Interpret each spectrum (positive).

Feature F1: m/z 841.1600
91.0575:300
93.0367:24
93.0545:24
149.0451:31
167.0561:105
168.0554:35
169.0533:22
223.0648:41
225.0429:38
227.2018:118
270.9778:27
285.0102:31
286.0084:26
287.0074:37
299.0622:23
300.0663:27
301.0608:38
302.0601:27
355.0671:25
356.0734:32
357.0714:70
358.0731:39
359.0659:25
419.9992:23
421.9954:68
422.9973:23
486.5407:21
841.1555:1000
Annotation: Fragments with one fitting formula: 168.0554 C10H6N3+, 167.0561 C6H7N4O2+, 149.0451 C5H9O5+, 93.0545 C3H9O3+. Formula: undetermined. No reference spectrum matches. Retention 765 s.

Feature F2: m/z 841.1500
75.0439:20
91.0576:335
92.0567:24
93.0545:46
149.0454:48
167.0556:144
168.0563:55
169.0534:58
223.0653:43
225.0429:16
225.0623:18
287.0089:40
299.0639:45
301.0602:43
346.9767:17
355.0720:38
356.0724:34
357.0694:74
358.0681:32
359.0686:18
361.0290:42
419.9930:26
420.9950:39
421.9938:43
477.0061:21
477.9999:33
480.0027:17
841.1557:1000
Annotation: Fragments with one fitting formula: 93.0545 C3H9O3+, 75.0439 C3H7O2+. Formula: undetermined. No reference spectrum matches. Retention 763 s.

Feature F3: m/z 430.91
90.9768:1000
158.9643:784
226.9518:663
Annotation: Reads as inorganic or metal-containing ion. Retention 766 s.

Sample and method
Source given for the study: environmental samples
MS platform: Q Exactive
Extract: solid-phase extraction (PPL)
Material: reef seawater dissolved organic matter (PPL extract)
Setting: coral reef, Moorea
Project: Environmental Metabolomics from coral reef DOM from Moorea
